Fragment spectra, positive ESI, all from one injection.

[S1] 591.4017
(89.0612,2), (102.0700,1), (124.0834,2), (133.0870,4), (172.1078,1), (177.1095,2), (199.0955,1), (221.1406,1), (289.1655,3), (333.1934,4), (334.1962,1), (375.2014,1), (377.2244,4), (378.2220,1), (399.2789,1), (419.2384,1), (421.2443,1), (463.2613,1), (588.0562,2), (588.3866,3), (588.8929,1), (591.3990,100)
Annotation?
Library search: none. No confident formula. Small ions: 89.0612 C4H9O2+. RT = 529 s

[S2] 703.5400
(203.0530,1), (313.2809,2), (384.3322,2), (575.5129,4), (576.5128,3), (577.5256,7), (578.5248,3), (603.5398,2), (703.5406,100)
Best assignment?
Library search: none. Formula candidates: C38H76N2O7P+, score 0.11. RT = 591 s

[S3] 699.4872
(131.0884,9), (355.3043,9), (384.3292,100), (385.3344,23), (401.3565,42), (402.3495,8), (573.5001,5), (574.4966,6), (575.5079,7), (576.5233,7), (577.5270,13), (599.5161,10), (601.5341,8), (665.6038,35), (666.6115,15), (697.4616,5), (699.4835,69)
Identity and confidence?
Ion formula probably C39H70O8P+. What was isolated is the M+2 isotope of that ion. RT = 575 s

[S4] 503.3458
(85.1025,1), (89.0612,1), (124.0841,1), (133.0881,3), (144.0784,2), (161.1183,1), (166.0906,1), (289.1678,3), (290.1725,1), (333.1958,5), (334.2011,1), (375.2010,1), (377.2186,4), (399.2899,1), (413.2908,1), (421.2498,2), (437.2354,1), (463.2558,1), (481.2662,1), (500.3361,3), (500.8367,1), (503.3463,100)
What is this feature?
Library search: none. No confident formula. Small ions: 89.0612 C4H9O2+, 85.1025 C6H13+. RT = 539 s

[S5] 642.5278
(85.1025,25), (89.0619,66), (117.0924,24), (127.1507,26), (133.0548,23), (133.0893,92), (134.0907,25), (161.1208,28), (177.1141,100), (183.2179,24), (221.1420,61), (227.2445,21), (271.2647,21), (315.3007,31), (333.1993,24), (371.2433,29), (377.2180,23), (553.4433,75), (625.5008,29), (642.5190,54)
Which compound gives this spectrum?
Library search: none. No confident formula. Losses from the precursor: NH3 to 625.5008. Small ions: 117.0924 C6H13O2+, 85.1025 C6H13+. RT = 523 s

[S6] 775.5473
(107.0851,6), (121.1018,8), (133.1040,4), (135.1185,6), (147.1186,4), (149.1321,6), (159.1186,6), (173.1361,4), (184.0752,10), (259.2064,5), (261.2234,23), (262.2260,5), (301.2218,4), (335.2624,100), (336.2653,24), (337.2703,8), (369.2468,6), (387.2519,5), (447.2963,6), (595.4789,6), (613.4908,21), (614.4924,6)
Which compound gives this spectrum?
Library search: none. No confident formula. Losses from the precursor: C6H10O5 to 613.4908. Small ions: 135.1185 C10H15+, 121.1018 C9H13+. RT = 612 s

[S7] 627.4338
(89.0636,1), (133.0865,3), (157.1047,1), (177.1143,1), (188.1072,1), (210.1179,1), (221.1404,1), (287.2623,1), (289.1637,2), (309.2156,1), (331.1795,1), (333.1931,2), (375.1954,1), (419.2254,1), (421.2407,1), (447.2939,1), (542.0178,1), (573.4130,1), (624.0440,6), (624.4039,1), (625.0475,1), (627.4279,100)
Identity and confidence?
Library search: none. No confident formula. RT = 549 s

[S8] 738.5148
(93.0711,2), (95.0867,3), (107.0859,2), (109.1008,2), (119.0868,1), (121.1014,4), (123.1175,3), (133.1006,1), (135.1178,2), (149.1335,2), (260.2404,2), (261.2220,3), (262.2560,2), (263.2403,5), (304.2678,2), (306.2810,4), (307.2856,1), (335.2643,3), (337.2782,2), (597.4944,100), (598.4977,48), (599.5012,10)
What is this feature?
Composition C41H73NO8P+; not identified further. RT = 606 s

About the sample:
Source given for the study: food metagenome
MS platform: maXis
Preparation in this study: Standard ethanol extraction; C18 reversed-phase UHPLC; Bruker maXis Impact Q-TOF, positive polarity LC-MS/MS.
Material: white asparagus
Extract: ethanol
Treatment: raw
Method: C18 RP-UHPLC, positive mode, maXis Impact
Project: GFOP - Food - Plate12 fruit vegetable
